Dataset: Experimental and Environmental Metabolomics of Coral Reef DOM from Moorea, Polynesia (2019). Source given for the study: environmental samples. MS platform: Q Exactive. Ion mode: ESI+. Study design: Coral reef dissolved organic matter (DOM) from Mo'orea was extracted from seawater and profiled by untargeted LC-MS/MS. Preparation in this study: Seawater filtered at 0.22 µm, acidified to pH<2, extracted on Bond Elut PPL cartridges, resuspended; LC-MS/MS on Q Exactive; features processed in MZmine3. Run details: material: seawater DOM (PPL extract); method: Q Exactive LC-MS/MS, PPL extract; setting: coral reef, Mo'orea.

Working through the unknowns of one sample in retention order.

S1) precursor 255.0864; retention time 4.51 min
strong (>30%): 149.0235 [C8H5O3+] 89.0598 [C4H9O2+]
medium (5-30%): 193.0497 [C10H9O4+ (C2H6O2 lost)] 107.0703 [C4H11O3+]
What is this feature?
[M+H]+ of C12H14O6; best candidate, uncertain: 2-[2-(2-hydroxyethoxy)ethoxycarbonyl]benzoic acid, O=C(O)c1ccccc1C(=O)OCCOCCO. Class: Benzene and substituted derivatives.
Structure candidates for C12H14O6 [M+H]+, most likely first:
- 0.57 2-[2-(2-hydroxyethoxy)ethoxycarbonyl]benzoic acid, O=C(O)c1ccccc1C(=O)OCCOCCO
- 0.05 bis(2-hydroxyethyl) benzene-1,2-dicarboxylate, O=C(OCCO)c1ccccc1C(=O)OCCO
- 0.38 other

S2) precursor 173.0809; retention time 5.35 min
strong (>30%): 173.0814 [C8H13O4+ precursor] 155.0704 [C8H11O3+ (H2O lost)] 111.0441 [C6H7O2+ (C2H6O2 lost)] 109.1013 95.0856 [C7H11+ (CH2O4 lost)]
medium (5-30%): 155.1064 145.1014 141.0911 131.0856 129.0547 [C6H9O3+ (C2H4O lost)] 127.1118 127.0755 [C7H11O2+ (CH2O2 lost)] 123.0806 113.0962 113.0598 [C6H9O2+ (C2H4O2 lost)] 101.0598 [C5H9O2+ (C3H4O2 lost)] 83.0493 [C5H7O+ (C3H6O3 lost)] 81.0701 [C6H9+ (C2H4O4 lost)]
What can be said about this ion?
Composition C8H13O4+; not identified further. Possibly formed in the source.

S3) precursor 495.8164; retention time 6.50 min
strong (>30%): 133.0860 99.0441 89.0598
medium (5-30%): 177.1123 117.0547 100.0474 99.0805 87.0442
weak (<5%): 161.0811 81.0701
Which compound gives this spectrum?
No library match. No confident formula. Fragments with one fitting formula: 133.0860 C6H13O3+, 117.0547 C5H9O3+, 99.0805 C6H11O+, 99.0441 C5H7O2+, 89.0598 C4H9O2+, 87.0442 C4H7O2+. Commonly read as 133.0860 (polyethylene glycol unit), 89.0598 (polyethylene glycol unit), though other structures fit.

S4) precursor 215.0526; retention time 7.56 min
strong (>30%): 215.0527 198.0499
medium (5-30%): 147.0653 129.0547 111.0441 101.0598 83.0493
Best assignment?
Reads as metal adduct ion.

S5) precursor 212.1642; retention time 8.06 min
strong (>30%): 212.1646 [C12H22NO2+ precursor] 135.1169 [C10H15+ (C2H7NO2 lost)]
medium (5-30%): 195.1384 [C12H19O2+ (NH3 lost)] 180.1385 [C11H18NO+ (CH4O lost)] 170.0964 167.1432 [C11H19O+ (CH3NO lost)] 156.1022 [C8H14NO2+ (C4H8 lost)] 149.1325 [C11H17+ (CH5NO2 lost)] 124.0758 [C7H10NO+ (C5H12O lost)] 107.0856 [C8H11+] 93.0700 [C7H9+] 81.0701 [C6H9+]
weak (<5%): 195.1023 176.1516 159.1176 [C12H15+ (2 H2O + NH3 lost)] 152.1433 [C10H18N+ (C2H4O2 lost)] 136.1204 95.0855 [C7H11+]
Which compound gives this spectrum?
Ion C12H22NO2+, likely [M+H]+ of C12H21NO2; structure open.

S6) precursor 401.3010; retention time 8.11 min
strong (>30%): 401.3015 [C21H41N2O5+ precursor] 201.1123 [C10H17O4+] 129.1024 [C6H13N2O+] 129.0547 [C6H9O3+] 111.0442 [C6H7O2+] 84.0810 [C5H10N+]
medium (5-30%): 313.2487 [C17H33N2O3+ (C4H8O2 lost)] 299.2328 [C16H31N2O3+] 183.1021 [C10H15O3+] 168.1384 [C10H18NO+] 147.1133 [C6H15N2O2+] 147.0654 [C6H11O4+] 130.0863 [C6H12NO2+] 107.0857 [C8H11+] 101.0599 [C5H9O2+] 95.0857 [C7H11+] 93.0700 [C7H9+] 83.0492 [C5H7O+]
What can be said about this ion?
Ion formula probably C21H41N2O5+. This ion alone may not settle the call.

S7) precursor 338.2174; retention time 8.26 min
strong (>30%): 101.0598 [C5H9O2+]
medium (5-30%): 321.1702 303.1597 175.0968 [C8H15O4+] 87.0442 [C4H7O2+]
weak (<5%): 303.1961 285.1493 257.1541 158.1542 [C9H20NO+] 117.0912 [C6H13O2+] 115.0756 [C6H11O2+]
What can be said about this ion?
Ion formula probably C15H32NO7+.

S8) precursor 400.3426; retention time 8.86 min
strong (>30%): 400.3429 [C23H46NO4+ precursor] 246.2067 [C13H28NO3+]
medium (5-30%): 237.9726 228.1962 [C13H26NO2+] 137.1326 [C10H17+] 111.0680 95.0856 [C7H11+] 81.0701 [C6H9+]
Which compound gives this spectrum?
Ion formula probably C23H46NO4+.

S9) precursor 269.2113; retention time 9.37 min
strong (>30%): 209.1170 177.0911 151.1119 [C10H15O+] 149.0963 133.1013 [C10H13+] 121.1012 [C9H13+] 83.0857 [C6H11+]
medium (5-30%): 269.2102 [C16H29O3+ precursor] 191.1067 187.1330 [C10H19O3+ (C6H10 lost)] 181.1224 [C11H17O2+ (C5H12O lost)] 169.1224 [C10H17O2+] 153.0911 [C9H13O2+] 125.0962 [C8H13O+] 123.1168 [C9H15+] 109.1012 [C8H13+] 107.0856 [C8H11+] 93.0700 [C7H9+]
Best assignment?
Composition C16H29O3+; not identified further. A better scan would help confirm this.

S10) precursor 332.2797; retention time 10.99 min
strong (>30%): 161.1175 [C8H17O3+] 87.0442 [C4H7O2+]
medium (5-30%): 287.2407 155.1432 [C10H19O+] 137.1326 [C10H17+] 95.0856 [C7H11+] 89.0598 81.0701 [C6H9+]
Annotation?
Ion C18H38NO4+, likely [M+NH4]+ of C18H34O4; structure open.

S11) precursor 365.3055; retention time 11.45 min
strong (>30%): 219.1746 [C15H23O+] 201.1640 151.0967 89.0598
medium (5-30%): 348.3194 161.1327 [C12H17+] 159.1172 [C12H15+] 152.1000 145.1020 [C11H13+] 133.0860 121.1014 [C9H13+] 111.1170 [C8H15+] 109.1011 [C8H13+] 107.0856 [C8H11+] 95.0856 [C7H11+] 90.0631 85.1014 [C6H13+] 81.0701 [C6H9+]
Best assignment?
Ion C23H41O3+, likely [M+H]+ of C23H40O3; structure open.

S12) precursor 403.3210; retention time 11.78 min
strong (>30%): 249.1852 [C16H25O2+]
medium (5-30%): 231.1755 [C16H23O+] 189.1644 [C14H21+] 173.1330 [C13H17+] 151.1124 [C10H15O+] 137.1330 [C10H17+] 133.1019 [C10H13+] 129.0546 [C6H9O3+] 119.0861 [C9H11+] 95.0861 [C7H11+] 81.0701 [C6H9+]
weak (<5%): 187.1489 [C14H19+] 111.0446 [C6H7O2+]
What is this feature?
Ion formula probably C26H43O3+.

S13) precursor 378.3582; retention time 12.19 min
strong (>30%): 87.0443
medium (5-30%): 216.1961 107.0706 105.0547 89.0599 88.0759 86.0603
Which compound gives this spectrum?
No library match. No confident formula. Fragments with one fitting formula: 107.0706 C4H11O3+, 105.0547 C4H9O3+, 89.0599 C4H9O2+, 88.0759 C4H10NO+, 87.0443 C4H7O2+, 86.0603 C4H8NO+.

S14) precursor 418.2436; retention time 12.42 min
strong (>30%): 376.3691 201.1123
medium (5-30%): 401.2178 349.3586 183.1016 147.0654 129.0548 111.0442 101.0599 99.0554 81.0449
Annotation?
Composition C20H36NO8+; not identified further. A better scan would help confirm this. Some main peaks are unassigned, so the spectrum may be mixed.

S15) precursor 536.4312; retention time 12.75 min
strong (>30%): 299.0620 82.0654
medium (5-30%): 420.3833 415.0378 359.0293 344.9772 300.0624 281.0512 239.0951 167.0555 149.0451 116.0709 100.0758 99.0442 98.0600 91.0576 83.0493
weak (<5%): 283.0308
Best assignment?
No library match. No confident formula. Fragments with one fitting formula: 116.0709 C5H10NO2+, 100.0758 C5H10NO+, 99.0442 C5H7O2+, 98.0600 C5H8NO+, 83.0493 C5H7O+, 82.0654 C5H8N+.
